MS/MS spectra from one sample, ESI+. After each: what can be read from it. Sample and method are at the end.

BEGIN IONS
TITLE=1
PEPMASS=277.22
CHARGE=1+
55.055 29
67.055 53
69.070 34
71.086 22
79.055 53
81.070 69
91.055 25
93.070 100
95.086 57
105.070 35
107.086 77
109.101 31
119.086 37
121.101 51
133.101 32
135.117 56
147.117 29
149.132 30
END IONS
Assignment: Low-mass fragments fit 71.086 C5H11+, 69.070 C5H9+, 67.055 C5H7+, 55.055 C4H7+. Formula: undetermined. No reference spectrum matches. Observed at 3.6 min.

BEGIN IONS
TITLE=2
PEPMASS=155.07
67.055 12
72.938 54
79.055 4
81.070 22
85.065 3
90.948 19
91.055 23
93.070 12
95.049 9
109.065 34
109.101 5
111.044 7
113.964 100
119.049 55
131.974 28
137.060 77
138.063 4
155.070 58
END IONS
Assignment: Low-mass fragments fit 81.070 C6H9+, 67.055 C5H7+. Formula: undetermined. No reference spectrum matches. Observed at 3.6 min.

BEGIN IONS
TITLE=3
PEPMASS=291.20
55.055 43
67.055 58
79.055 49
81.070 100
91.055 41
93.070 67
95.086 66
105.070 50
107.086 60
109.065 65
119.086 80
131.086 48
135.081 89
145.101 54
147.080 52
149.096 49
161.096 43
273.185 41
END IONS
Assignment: Low-mass fragments fit 81.070 C6H9+, 79.055 C6H7+, 67.055 C5H7+, 55.055 C4H7+. Formula: undetermined. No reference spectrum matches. Observed at 3.6 min.

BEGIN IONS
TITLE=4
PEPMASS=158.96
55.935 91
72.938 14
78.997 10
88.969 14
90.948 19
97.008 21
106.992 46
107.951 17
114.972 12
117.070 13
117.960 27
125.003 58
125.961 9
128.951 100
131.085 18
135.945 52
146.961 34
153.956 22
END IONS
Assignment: Likely inorganic or metal-containing ion. Estimated probability 0.80. Observed at 3.5 min.

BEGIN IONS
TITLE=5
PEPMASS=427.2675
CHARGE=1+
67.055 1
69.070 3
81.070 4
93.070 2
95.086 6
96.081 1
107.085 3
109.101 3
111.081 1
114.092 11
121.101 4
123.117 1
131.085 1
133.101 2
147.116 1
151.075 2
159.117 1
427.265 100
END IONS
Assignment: Low-mass fragments fit 69.070 C5H9+, 67.055 C5H7+. Formula: undetermined. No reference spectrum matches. Observed at 3.6 min.

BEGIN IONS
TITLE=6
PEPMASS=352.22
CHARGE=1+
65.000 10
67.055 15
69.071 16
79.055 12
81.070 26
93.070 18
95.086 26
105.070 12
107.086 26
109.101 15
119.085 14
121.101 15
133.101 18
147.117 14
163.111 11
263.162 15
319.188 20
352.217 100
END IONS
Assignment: Low-mass fragments fit 81.070 C6H9+, 69.071 C5H9+, 67.055 C5H7+. Formula: undetermined. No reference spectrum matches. Observed at 3.7 min.

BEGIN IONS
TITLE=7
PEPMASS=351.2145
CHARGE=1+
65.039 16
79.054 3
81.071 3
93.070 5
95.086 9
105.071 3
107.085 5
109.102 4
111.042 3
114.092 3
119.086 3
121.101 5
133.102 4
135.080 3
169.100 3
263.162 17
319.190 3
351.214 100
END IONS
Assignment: Low-mass fragments fit 109.102 C8H13+, 105.071 C8H9+, 93.070 C7H9+, 81.071 C6H9+, 65.039 C5H5+. Formula: undetermined. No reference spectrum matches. Observed at 3.7 min.

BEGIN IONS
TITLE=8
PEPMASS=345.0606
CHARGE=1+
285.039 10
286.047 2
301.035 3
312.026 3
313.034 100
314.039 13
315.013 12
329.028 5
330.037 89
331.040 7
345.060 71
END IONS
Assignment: Formula: undetermined. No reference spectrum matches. Observed at 3.6 min.

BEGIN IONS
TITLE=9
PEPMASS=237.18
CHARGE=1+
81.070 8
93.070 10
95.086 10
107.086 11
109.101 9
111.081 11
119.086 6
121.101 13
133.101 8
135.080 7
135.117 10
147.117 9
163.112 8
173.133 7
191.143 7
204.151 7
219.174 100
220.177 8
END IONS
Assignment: Formula: undetermined. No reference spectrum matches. Observed at 3.7 min.

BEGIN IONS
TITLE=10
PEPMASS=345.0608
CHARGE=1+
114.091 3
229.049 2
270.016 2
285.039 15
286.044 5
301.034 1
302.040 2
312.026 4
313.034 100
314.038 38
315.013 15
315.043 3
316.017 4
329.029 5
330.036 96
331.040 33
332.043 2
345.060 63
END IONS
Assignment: Formula: undetermined. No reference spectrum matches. Observed at 3.6 min.

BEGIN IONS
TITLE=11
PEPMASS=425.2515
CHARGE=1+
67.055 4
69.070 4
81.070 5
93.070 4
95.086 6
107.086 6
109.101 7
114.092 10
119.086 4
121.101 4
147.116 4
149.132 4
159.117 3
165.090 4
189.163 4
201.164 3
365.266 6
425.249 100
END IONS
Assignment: Low-mass fragments fit 95.086 C7H11+, 69.070 C5H9+, 67.055 C5H7+. Formula: undetermined. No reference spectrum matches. Observed at 3.6 min.

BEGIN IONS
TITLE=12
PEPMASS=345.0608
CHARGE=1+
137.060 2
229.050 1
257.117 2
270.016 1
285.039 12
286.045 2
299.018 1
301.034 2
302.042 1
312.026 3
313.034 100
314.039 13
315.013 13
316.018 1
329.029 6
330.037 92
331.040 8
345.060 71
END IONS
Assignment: Formula: undetermined. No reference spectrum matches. Observed at 3.6 min.

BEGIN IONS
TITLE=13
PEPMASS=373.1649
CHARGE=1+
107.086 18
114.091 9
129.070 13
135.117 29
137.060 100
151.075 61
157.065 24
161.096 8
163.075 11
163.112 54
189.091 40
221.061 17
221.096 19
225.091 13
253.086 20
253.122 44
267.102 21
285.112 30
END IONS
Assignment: Formula: undetermined. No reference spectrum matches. Observed at 3.7 min.

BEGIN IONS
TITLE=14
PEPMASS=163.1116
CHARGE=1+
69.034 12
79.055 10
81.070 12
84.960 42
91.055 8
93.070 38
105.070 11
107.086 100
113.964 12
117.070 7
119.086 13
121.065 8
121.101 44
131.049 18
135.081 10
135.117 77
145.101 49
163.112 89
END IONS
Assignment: Low-mass fragments fit 81.070 C6H9+, 79.055 C6H7+. Formula: undetermined. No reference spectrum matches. Observed at 3.7 min.

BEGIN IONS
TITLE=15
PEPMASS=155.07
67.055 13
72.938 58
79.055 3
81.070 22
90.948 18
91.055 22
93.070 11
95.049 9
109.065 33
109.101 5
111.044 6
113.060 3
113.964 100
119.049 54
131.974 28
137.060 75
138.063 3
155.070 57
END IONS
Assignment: Low-mass fragments fit 81.070 C6H9+, 67.055 C5H7+. Formula: undetermined. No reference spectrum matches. Observed at 3.6 min.

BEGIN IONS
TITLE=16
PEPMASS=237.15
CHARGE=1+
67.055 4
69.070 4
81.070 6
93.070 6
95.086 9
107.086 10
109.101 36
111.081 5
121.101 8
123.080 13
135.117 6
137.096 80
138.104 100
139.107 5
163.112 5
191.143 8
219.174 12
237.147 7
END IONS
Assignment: Low-mass fragments fit 81.070 C6H9+. Formula: undetermined. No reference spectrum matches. Observed at 3.6 min.

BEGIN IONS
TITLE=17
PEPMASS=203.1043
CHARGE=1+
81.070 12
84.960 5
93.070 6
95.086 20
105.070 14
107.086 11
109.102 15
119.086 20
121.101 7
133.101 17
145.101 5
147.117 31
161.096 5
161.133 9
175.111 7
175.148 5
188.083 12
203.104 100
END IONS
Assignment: Low-mass fragments fit 93.070 C7H9+, 81.070 C6H9+. Formula: undetermined. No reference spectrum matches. Observed at 3.7 min.

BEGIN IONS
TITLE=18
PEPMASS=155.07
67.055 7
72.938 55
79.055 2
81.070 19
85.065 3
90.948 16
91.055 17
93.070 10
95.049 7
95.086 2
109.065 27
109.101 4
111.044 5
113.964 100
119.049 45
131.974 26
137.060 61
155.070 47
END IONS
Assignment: Low-mass fragments fit 67.055 C5H7+. Formula: undetermined. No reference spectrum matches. Observed at 3.8 min.

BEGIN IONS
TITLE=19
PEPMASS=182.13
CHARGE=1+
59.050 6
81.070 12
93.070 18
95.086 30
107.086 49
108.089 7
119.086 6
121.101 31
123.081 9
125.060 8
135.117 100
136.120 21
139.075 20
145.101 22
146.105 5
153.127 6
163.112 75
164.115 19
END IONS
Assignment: Low-mass fragments fit 81.070 C6H9+, 59.050 C3H7O+. Formula: undetermined. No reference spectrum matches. Observed at 3.7 min.

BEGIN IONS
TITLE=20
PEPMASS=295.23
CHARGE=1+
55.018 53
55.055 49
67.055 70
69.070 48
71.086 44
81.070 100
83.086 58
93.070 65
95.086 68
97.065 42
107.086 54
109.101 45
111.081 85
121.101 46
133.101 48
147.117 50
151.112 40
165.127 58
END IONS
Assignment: Low-mass fragments fit 83.086 C6H11+, 81.070 C6H9+, 71.086 C5H11+, 69.070 C5H9+, 67.055 C5H7+, 55.055 C4H7+, 55.018 C3H3O+. Formula: undetermined. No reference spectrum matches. Observed at 3.5 min.

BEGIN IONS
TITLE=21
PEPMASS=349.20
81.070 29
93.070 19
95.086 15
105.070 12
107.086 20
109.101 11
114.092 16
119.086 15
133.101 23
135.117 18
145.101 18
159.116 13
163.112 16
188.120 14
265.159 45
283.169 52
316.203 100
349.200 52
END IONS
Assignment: Low-mass fragments fit 95.086 C7H11+, 81.070 C6H9+. Formula: undetermined. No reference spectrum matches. Observed at 3.7 min.

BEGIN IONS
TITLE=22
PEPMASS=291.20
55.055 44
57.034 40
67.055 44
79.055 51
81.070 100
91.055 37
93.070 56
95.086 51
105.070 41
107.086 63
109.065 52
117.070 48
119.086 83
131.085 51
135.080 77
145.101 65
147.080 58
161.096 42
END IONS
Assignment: Low-mass fragments fit 79.055 C6H7+, 67.055 C5H7+, 57.034 C3H5O+, 55.055 C4H7+. Formula: undetermined. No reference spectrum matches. Observed at 3.8 min.

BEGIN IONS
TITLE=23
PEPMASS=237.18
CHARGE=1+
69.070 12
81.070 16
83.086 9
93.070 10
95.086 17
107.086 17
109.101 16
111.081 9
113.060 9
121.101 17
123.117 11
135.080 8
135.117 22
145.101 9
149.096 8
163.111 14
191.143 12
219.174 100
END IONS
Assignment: Formula: undetermined. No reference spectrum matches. Observed at 3.5 min.

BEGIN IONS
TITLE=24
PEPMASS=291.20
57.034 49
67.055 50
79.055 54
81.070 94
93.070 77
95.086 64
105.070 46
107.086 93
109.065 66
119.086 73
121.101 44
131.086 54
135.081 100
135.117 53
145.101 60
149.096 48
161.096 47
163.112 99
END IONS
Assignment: Low-mass fragments fit 81.070 C6H9+, 79.055 C6H7+, 67.055 C5H7+, 57.034 C3H5O+. Formula: undetermined. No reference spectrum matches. Observed at 3.7 min.

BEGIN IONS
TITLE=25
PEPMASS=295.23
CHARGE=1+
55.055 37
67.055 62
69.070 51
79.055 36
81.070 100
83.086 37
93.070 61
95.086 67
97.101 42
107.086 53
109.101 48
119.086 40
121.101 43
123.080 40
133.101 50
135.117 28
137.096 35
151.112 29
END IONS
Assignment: Low-mass fragments fit 97.101 C7H13+, 83.086 C6H11+, 69.070 C5H9+, 67.055 C5H7+, 55.055 C4H7+. Formula: undetermined. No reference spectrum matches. Observed at 3.7 min.

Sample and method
Species: Euphorbiaceae
MS platform: Q-Exactive Plus
Preparation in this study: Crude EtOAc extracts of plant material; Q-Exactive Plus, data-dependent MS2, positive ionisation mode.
Extract: ethyl acetate
Method: Q-Exactive Plus, ddMS2, positive mode
Material: plant crude extract
Setting: New Caledonia
Study: New Caledonian Euphorbiaceae part1
